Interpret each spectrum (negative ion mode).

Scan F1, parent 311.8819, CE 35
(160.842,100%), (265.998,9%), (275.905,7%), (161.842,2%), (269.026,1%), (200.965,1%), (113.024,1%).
Reads as inorganic or metal-containing ion. Estimated probability 0.80.

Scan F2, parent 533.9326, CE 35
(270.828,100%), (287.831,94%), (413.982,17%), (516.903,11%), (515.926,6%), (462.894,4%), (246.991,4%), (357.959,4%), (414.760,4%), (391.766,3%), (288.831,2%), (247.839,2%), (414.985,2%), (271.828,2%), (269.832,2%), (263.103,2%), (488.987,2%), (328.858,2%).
Reads as inorganic or metal-containing ion. Estimated probability 0.80.

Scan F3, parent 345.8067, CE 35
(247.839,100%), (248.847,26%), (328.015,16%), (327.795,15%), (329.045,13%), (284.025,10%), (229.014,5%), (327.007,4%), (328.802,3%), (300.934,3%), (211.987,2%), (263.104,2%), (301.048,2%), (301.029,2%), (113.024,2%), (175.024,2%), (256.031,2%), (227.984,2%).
Reads as inorganic or metal-containing ion. Estimated probability 0.80.

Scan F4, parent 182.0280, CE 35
(140.017,100%) (C6H6NOS-), (168.005,31%), (148.040,8%) (C8H6NO2-), (166.998,8%), (139.009,8%), (137.060,7%), (163.039,5%), (139.039,5%), (149.047,5%), (166.046,5%), (101.024,4%), (165.996,4%), (163.060,4%), (152.917,3%), (122.990,2%), (74.024,2%), (166.026,2%), (58.029,2%).
Ion formula probably C8H8NO2S-. The call may need more than this one scan. Estimated probability 0.64.

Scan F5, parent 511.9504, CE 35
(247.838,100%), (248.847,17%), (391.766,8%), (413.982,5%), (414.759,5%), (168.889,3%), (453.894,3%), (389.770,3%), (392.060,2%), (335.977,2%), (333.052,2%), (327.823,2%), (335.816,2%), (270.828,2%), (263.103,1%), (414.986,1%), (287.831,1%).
Reads as inorganic or metal-containing ion. Estimated probability 0.80.

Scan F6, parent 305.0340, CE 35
(187.030,100%), (225.077,57%) (C11H13O5-), (123.045,57%) (C7H7O2-), (225.113,43%), (163.076,30%) (C10H11O2-), (207.066,24%) (C11H11O4-), (226.054,18%), (96.960,17%) (HO4S-), (287.056,15%), (203.001,13%) (C7H7O5S-), (182.028,12%), (139.040,10%) (C7H7O3-), (287.023,9%) (C11H11O7S-), (223.061,8%) (C11H11O5-), (224.056,7%), (213.993,7%), (174.956,7%) (CH3O8S-), (260.923,7%).
Ion formula probably C11H13O8S-. Estimated probability 0.57.
Chance of each structure for C11H14O8S [M-H]-: 4-hydroxy-5-(dihydroxyphenyl)-valeric acid-O-sulphate, O=C(CCC(O)Cc1ccc(O)c(O)c1)OS(=O)(=O)O 13%; 4-hydroxy-5-(4-hydroxy-3-sulfooxyphenyl)pentanoic acid, O=C(O)CCC(O)Cc1ccc(O)c(OS(=O)(=O)O)c1 9%; O=C(O)CCC(O)Cc1cc(O)cc(OS(=O)(=O)O)c1 7%; none of these 71%

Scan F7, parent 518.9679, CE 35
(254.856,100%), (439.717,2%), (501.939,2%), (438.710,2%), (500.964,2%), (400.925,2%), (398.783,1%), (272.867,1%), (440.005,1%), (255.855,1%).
Reads as inorganic or metal-containing ion. Estimated probability 0.80.

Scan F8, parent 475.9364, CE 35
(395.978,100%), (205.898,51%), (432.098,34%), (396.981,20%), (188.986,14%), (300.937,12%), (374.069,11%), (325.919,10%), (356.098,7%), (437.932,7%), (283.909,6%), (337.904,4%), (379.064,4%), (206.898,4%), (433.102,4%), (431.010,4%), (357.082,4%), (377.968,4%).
Reads as inorganic or metal-containing ion. Estimated probability 0.80.

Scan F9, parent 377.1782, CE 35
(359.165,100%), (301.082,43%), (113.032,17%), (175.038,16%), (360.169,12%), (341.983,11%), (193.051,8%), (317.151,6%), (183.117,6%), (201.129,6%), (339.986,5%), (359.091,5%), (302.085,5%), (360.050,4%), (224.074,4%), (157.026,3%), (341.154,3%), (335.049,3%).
Reads as metal adduct ion. Estimated probability 0.52.

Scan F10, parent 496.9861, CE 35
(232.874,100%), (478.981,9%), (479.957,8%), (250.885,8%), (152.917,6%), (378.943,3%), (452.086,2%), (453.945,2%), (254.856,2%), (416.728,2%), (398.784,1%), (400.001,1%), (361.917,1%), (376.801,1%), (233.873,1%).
Reads as inorganic or metal-containing ion. Estimated probability 0.65.

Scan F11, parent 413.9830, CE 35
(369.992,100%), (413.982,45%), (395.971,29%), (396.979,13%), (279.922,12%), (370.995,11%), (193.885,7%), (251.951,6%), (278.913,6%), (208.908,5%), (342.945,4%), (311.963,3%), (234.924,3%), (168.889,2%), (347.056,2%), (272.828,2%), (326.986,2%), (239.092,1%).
Reads as inorganic or metal-containing ion. Estimated probability 0.65.

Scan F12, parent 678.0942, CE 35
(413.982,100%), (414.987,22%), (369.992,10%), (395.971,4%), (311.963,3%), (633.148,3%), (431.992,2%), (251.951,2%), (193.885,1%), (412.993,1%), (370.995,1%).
Reads as inorganic or metal-containing ion. Estimated probability 0.65.

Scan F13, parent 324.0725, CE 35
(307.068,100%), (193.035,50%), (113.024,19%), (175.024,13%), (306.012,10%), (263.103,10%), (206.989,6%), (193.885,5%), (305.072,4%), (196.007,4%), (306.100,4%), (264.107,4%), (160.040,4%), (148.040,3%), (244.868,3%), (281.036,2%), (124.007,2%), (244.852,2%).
Ion formula probably C14H14NO8-.

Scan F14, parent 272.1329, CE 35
(185.100,100%) (C10H17OS-), (186.104,8%), (142.994,4%), (140.999,2%).
Ion formula probably C13H22NO3S-. Estimated probability 0.55.

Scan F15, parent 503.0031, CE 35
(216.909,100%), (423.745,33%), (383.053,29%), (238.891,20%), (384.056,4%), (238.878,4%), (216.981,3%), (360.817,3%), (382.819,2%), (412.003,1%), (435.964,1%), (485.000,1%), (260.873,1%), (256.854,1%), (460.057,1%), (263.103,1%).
Reads as inorganic or metal-containing ion. Estimated probability 0.65.
